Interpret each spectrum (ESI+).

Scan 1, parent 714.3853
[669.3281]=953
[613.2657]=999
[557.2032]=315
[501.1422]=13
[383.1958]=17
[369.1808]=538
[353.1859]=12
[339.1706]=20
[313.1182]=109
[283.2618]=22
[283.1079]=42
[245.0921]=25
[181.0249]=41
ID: Tentative formulas, best first: C45H52N3O5+, score 0.08. Mass differences fit C2H7N to 669.3281. Elutes at 1226 s.

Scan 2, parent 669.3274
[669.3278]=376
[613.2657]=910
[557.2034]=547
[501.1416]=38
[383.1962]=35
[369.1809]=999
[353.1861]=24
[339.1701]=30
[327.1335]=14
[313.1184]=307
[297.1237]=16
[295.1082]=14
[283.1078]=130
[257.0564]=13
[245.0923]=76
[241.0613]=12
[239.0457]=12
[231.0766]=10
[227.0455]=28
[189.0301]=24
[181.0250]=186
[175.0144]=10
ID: Tentative formulas, best first: C41H46N2NaO5+, score 0.12. Mass differences fit C4H8 to 613.2657. Elutes at 1227 s.

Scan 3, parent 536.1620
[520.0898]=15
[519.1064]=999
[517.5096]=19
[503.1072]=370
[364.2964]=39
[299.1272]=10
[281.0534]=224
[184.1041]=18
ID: Likely siloxane background ion. A better scan would help confirm this. Elutes at 1232 s.

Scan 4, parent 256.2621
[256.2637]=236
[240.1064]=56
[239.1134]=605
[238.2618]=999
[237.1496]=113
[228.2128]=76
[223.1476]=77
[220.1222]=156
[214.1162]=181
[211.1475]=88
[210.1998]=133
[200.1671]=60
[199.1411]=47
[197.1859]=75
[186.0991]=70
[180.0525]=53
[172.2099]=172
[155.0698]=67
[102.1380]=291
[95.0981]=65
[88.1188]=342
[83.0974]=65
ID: Ion formula probably C16H34NO+. A better scan would help confirm this. Much of the strong signal is not assigned to this ion. Elutes at 1234 s.

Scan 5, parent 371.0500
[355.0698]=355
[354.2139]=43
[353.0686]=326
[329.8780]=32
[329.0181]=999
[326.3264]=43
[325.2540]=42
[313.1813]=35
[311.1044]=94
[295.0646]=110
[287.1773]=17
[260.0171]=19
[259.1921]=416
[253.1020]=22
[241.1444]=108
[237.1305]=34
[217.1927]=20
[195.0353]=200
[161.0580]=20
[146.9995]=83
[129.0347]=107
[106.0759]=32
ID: Likely metal adduct ion. A better scan would help confirm this. Elutes at 1238 s.

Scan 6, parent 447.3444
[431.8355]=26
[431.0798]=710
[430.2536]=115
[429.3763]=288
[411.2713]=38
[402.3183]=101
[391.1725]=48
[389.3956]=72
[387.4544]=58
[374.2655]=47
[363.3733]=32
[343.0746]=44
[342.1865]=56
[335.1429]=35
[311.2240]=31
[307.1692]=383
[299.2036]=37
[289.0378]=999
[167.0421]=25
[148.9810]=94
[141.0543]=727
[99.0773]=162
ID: Ion formula probably C28H47O4+. Much of the strong signal is not assigned to this ion. Elutes at 1240 s.

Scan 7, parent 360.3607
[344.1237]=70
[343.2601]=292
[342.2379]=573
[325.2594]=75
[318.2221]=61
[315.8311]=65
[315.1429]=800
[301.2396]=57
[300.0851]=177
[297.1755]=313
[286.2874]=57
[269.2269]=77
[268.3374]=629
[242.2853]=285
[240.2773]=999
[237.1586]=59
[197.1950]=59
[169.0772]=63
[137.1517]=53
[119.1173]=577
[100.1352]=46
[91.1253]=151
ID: Ion formula probably C25H46N+. A better scan would help confirm this. Elutes at 1247 s.

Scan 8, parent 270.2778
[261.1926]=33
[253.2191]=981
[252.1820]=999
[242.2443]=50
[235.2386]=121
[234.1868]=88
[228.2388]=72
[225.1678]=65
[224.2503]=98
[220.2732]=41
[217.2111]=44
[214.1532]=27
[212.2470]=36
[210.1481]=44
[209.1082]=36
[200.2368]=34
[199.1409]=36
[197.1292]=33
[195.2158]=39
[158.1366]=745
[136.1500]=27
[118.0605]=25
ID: Ion formula probably C17H36NO+. A better scan would help confirm this. Much of the strong signal is not assigned to this ion. Elutes at 1259 s.

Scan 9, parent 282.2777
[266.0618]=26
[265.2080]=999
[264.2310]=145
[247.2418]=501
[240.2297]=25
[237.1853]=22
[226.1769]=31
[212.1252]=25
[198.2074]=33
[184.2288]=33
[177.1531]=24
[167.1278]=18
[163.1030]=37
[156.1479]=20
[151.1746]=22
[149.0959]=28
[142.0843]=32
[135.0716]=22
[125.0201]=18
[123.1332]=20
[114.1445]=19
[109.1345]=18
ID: Ion formula probably C18H36NO+. Much of the strong signal is not assigned to this ion. Elutes at 1263 s.

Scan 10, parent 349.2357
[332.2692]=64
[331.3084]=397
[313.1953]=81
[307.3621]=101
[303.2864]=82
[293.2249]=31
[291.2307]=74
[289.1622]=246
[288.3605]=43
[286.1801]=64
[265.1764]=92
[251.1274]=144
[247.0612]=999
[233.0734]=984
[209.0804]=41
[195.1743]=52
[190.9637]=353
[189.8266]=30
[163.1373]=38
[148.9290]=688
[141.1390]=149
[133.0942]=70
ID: The ion is C21H33O4+. A better scan would help confirm this. Much of the strong signal is not assigned to this ion. Elutes at 1267 s.

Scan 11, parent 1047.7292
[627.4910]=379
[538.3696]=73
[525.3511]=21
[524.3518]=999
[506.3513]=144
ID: The ion is C52H109N2O14P2+. A better scan would help confirm this. Much of the strong signal is not assigned to this ion. Elutes at 1274 s.

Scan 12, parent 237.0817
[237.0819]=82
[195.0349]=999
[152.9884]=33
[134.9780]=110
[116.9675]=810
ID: Reads as calcium adduct ion (CaC8H21O3S+). Elutes at 1285 s.

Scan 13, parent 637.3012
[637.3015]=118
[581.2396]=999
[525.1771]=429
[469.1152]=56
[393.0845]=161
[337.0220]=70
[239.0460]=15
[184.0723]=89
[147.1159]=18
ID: Tentative formulas, best first: C29H49O15+, score 0.66. Top candidate: [M+H]+ of C29H48O15. Under C29H49O15+: fragment formulas: 581.2396 C25H41O15+, 525.1771 C21H33O15+, 469.1152 C17H25O15+, 393.0845 C11H21O15+, 337.0220 C7H13O15+. Mass differences fit C4H8 to 581.2396. Elutes at 1286 s.

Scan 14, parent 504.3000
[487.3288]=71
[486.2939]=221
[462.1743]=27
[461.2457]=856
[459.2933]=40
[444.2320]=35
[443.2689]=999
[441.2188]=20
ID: The ion is C23H48NNaO7P+. A better scan would help confirm this. Much of the strong signal is not assigned to this ion. Elutes at 1296 s.

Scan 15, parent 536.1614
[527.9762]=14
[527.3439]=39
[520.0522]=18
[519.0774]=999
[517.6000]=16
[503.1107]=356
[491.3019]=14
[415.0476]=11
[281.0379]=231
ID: Likely siloxane background ion. A better scan would help confirm this. Elutes at 1297 s.

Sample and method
Source: Mus musculus
Mass spectrometer: LTQ Orbitrap Velos
Sample metadata: method: lipidomics LC-MS/MS positive mode, LTQ Orbitrap Velos; time: 2 days; material: lung
Project: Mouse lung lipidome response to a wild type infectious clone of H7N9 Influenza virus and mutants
Tags: omics, lipidomics, H7N9
